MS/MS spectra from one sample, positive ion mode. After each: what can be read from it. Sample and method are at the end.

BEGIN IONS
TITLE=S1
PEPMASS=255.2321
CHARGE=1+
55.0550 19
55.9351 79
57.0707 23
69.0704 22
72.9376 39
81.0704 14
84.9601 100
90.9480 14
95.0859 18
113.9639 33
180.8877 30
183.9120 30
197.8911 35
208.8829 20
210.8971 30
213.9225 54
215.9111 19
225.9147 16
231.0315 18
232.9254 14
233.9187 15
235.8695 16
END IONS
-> Likely formula C16H30O2 ([M+H]+, ion C16H31O2+). Much of the strong signal is not assigned to this ion. Retention 1.8 min.

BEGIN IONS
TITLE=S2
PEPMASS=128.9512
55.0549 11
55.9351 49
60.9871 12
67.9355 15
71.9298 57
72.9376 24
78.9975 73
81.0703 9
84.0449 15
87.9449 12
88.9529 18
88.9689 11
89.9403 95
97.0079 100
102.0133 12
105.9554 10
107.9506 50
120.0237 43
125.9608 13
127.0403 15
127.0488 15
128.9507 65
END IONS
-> Unassigned. Retention 1.8 min.

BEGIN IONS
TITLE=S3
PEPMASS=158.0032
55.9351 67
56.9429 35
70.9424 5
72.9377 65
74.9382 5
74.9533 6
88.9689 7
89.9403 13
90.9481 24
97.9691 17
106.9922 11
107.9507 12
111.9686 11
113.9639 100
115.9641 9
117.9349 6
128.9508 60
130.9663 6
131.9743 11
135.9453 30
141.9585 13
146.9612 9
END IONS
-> Likely inorganic or metal-containing ion. (p = 0.80). Retention 1.8 min.

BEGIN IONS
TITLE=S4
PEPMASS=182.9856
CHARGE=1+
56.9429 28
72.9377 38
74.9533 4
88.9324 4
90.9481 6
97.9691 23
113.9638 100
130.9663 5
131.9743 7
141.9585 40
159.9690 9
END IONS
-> Likely inorganic or metal-containing ion. (p = 0.80). Retention 1.8 min.

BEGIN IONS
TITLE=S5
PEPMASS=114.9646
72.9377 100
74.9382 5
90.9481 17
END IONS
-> Likely inorganic or metal-containing ion. (p = 0.80). Retention 1.8 min.

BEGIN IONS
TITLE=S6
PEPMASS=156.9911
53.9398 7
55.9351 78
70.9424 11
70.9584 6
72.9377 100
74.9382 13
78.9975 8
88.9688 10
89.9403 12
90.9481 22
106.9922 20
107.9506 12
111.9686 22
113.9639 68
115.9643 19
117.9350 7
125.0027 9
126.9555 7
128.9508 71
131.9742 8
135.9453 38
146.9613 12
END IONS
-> Likely inorganic or metal-containing ion. (p = 0.80). Retention 1.8 min.

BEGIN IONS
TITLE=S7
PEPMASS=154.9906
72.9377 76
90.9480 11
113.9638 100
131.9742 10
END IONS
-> Likely inorganic or metal-containing ion. (p = 0.80). Retention 1.8 min.

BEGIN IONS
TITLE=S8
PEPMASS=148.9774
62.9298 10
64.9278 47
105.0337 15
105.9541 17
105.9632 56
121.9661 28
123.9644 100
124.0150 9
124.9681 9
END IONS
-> Likely inorganic or metal-containing ion. (p = 0.80). Retention 1.8 min.

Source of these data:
MS platform: Q Exactive Plus
Sample metadata: run type: standard; method: C8 reverse phase, positive mode ddMS2, Q Exactive Plus
Project: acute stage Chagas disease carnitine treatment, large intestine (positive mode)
